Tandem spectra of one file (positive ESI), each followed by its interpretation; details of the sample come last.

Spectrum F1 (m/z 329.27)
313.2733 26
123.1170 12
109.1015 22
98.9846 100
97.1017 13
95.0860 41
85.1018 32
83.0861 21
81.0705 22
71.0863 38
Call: Fragments with one fitting formula: 123.1170 C9H15+, 109.1015 C8H13+, 97.1017 C7H13+, 95.0860 C7H11+, 85.1018 C6H13+, 83.0861 C6H11+, 81.0705 C6H9+, 71.0863 C5H11+. It comes off at 32.2 min.

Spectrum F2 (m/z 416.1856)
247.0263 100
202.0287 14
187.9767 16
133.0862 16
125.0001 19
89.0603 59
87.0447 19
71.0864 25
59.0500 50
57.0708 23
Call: Fragments with one fitting formula: 89.0603 C4H9O2+, 87.0447 C4H7O2+, 71.0864 C5H11+, 59.0500 C3H7O+. It comes off at 31.9 min.

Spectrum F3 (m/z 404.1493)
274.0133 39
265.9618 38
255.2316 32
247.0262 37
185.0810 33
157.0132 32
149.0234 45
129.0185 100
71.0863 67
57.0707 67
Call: Fragments with one fitting formula: 71.0863 C5H11+. It comes off at 31.9 min.

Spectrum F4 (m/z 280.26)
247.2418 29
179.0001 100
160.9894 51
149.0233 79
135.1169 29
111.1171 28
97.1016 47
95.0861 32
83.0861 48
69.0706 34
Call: Fragments with one fitting formula: 69.0706 C5H9+. It comes off at 32.3 min.

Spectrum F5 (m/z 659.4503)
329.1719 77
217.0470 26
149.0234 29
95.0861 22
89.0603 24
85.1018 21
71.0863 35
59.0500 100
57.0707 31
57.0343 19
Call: Fragments with one fitting formula: 95.0861 C7H11+, 89.0603 C4H9O2+, 85.1018 C6H13+, 71.0863 C5H11+, 59.0500 C3H7O+, 57.0707 C4H9+, 57.0343 C3H5O+. It comes off at 32.1 min.

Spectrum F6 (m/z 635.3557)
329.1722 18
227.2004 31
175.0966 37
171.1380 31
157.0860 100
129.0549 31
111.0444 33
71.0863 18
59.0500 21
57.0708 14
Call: Fragments with one fitting formula: 129.0549 C6H9O3+, 111.0444 C6H7O2+, 71.0863 C5H11+, 59.0500 C3H7O+. It comes off at 32.0 min.

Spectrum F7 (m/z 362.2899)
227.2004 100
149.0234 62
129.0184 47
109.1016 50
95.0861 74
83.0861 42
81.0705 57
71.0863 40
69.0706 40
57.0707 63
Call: Fragments with one fitting formula: 109.1016 C8H13+, 95.0861 C7H11+, 83.0861 C6H11+, 81.0705 C6H9+, 71.0863 C5H11+, 69.0706 C5H9+. It comes off at 32.2 min.

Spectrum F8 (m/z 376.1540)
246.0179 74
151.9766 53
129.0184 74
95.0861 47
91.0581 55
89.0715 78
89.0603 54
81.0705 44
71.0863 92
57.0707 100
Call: Fragments with one fitting formula: 95.0861 C7H11+, 89.0715 C3H9N2O+, 89.0603 C4H9O2+, 81.0705 C6H9+, 71.0863 C5H11+. It comes off at 31.9 min.

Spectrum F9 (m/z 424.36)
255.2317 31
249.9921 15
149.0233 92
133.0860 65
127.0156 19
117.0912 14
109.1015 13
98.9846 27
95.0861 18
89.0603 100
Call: Fragments with one fitting formula: 117.0912 C6H13O2+, 109.1015 C8H13+, 95.0861 C7H11+, 89.0603 C4H9O2+. It comes off at 32.2 min.

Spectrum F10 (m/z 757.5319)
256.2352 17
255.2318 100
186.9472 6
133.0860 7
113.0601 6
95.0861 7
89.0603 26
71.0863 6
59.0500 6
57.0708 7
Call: Fragments with one fitting formula: 113.0601 C6H9O2+, 95.0861 C7H11+, 89.0603 C4H9O2+, 71.0863 C5H11+, 59.0500 C3H7O+. It comes off at 32.2 min.

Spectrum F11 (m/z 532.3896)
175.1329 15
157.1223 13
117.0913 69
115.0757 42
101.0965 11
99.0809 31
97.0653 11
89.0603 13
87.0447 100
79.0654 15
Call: Fragments with one fitting formula: 117.0913 C6H13O2+, 115.0757 C6H11O2+, 101.0965 C6H13O+, 99.0809 C6H11O+, 97.0653 C6H9O+, 89.0603 C4H9O2+, 87.0447 C4H7O2+. It comes off at 32.0 min.

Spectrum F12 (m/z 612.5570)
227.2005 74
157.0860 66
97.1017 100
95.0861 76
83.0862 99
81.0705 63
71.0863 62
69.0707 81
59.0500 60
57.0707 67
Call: Fragments with one fitting formula: 97.1017 C7H13+, 95.0861 C7H11+, 83.0862 C6H11+, 81.0705 C6H9+, 71.0863 C5H11+, 69.0707 C5H9+, 59.0500 C3H7O+. It comes off at 32.2 min.

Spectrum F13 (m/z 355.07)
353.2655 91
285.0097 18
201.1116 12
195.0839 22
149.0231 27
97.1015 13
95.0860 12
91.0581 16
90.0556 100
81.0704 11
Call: Fragments with one fitting formula: 97.1015 C7H13+, 95.0860 C7H11+, 90.0556 C3H8NO2+, 81.0704 C6H9+. It comes off at 32.0 min.

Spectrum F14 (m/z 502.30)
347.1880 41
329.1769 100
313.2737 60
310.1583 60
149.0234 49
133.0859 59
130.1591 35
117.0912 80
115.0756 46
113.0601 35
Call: Fragments with one fitting formula: 117.0912 C6H13O2+, 115.0756 C6H11O2+, 113.0601 C6H9O2+. It comes off at 32.1 min.

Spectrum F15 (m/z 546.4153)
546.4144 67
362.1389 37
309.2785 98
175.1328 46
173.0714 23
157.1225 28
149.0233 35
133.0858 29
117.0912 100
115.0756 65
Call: Fragments with one fitting formula: 117.0912 C6H13O2+, 115.0756 C6H11O2+. It comes off at 32.1 min.

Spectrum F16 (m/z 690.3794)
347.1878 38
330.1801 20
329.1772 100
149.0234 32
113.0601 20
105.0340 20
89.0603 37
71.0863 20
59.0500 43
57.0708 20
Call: Fragments with one fitting formula: 113.0601 C6H9O2+, 89.0603 C4H9O2+, 71.0863 C5H11+. It comes off at 31.9 min.

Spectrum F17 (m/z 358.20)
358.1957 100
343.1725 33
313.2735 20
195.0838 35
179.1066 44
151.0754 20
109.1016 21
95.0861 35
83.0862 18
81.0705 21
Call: Fragments with one fitting formula: 109.1016 C8H13+, 95.0861 C7H11+, 83.0862 C6H11+, 81.0705 C6H9+. It comes off at 32.2 min.

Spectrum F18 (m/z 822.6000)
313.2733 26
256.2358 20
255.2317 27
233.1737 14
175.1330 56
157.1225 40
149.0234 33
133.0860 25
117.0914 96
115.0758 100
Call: Fragments with one fitting formula: 117.0914 C6H13O2+, 115.0758 C6H11O2+. It comes off at 32.0 min.

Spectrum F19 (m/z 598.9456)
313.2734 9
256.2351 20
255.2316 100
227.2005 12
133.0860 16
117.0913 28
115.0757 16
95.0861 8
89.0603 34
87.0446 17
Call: Fragments with one fitting formula: 117.0913 C6H13O2+, 115.0757 C6H11O2+, 95.0861 C7H11+, 89.0603 C4H9O2+, 87.0446 C4H7O2+. It comes off at 32.2 min.

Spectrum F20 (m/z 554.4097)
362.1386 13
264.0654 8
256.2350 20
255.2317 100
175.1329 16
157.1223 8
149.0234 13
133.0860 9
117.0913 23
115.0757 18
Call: Fragments with one fitting formula: 117.0913 C6H13O2+, 115.0757 C6H11O2+. It comes off at 32.0 min.

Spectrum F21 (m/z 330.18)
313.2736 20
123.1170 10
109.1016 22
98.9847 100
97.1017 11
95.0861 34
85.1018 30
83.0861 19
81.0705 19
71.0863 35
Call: Fragments with one fitting formula: 123.1170 C9H15+, 109.1016 C8H13+, 97.1017 C7H13+, 95.0861 C7H11+, 85.1018 C6H13+, 83.0861 C6H11+, 81.0705 C6H9+, 71.0863 C5H11+. It comes off at 32.0 min.

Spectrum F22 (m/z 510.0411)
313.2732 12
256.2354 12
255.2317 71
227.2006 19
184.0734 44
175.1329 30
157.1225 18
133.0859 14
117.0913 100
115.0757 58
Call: Fragments with one fitting formula: 117.0913 C6H13O2+, 115.0757 C6H11O2+. It comes off at 32.2 min.

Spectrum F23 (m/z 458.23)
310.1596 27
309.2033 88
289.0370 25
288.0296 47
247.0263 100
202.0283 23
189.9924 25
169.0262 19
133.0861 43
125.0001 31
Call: Unknown. It comes off at 31.9 min.

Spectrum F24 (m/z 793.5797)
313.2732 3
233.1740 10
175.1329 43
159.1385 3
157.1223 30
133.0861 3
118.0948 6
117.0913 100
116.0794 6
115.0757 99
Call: Fragments with one fitting formula: 117.0913 C6H13O2+, 115.0757 C6H11O2+. It comes off at 32.2 min.

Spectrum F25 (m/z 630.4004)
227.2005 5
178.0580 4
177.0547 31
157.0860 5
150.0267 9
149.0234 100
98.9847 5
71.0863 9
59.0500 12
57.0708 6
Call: Fragments with one fitting formula: 71.0863 C5H11+, 59.0500 C3H7O+. It comes off at 31.9 min.

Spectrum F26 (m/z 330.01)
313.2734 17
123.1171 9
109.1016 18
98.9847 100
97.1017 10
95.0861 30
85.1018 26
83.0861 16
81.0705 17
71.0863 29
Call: Fragments with one fitting formula: 123.1171 C9H15+, 109.1016 C8H13+, 97.1017 C7H13+, 95.0861 C7H11+, 85.1018 C6H13+, 83.0861 C6H11+, 81.0705 C6H9+, 71.0863 C5H11+. It comes off at 31.9 min.

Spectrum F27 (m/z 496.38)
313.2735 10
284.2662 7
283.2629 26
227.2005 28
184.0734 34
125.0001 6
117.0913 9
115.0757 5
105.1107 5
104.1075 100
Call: Fragments with one fitting formula: 117.0913 C6H13O2+, 115.0757 C6H11O2+, 104.1075 C5H14NO+. It comes off at 32.3 min.

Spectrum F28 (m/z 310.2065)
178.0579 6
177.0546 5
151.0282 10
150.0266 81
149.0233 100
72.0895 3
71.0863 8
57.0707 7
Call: Fragments with one fitting formula: 71.0863 C5H11+, 57.0707 C4H9+. It comes off at 32.0 min.

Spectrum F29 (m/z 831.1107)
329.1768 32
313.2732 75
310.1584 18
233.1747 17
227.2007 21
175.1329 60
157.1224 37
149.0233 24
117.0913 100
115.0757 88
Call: Fragments with one fitting formula: 117.0913 C6H13O2+, 115.0757 C6H11O2+. It comes off at 32.1 min.

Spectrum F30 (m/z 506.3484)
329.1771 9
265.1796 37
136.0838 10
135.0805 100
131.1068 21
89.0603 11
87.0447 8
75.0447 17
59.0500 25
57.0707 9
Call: Fragments with one fitting formula: 131.1068 C7H15O2+, 89.0603 C4H9O2+, 87.0447 C4H7O2+, 75.0447 C3H7O2+, 59.0500 C3H7O+, 57.0707 C4H9+. It comes off at 32.1 min.

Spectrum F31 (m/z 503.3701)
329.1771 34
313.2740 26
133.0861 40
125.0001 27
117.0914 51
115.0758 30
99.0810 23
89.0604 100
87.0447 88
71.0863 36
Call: Fragments with one fitting formula: 117.0914 C6H13O2+, 115.0758 C6H11O2+, 99.0810 C6H11O+, 89.0604 C4H9O2+, 87.0447 C4H7O2+, 71.0863 C5H11+. It comes off at 31.9 min.

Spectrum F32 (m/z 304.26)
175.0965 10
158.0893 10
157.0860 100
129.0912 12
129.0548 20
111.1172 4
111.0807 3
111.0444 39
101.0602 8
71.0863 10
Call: Fragments with one fitting formula: 129.0912 C7H13O2+, 101.0602 C5H9O2+, 71.0863 C5H11+. It comes off at 32.3 min.

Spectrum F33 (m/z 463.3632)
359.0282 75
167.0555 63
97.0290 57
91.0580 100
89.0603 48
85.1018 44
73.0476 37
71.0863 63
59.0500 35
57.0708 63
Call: Fragments with one fitting formula: 97.0290 C5H5O2+, 89.0603 C4H9O2+, 85.1018 C6H13+, 71.0863 C5H11+, 59.0500 C3H7O+. It comes off at 32.2 min.

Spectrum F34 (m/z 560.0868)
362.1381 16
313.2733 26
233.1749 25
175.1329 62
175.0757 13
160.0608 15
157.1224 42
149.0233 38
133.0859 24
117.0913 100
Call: Fragments with one fitting formula: 117.0913 C6H13O2+. It comes off at 32.1 min.

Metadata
Species: Theonella swinhoei
Mass spectrometer: Q Exactive
Sample: strain: yellow chemotype; material: whole sponge
Data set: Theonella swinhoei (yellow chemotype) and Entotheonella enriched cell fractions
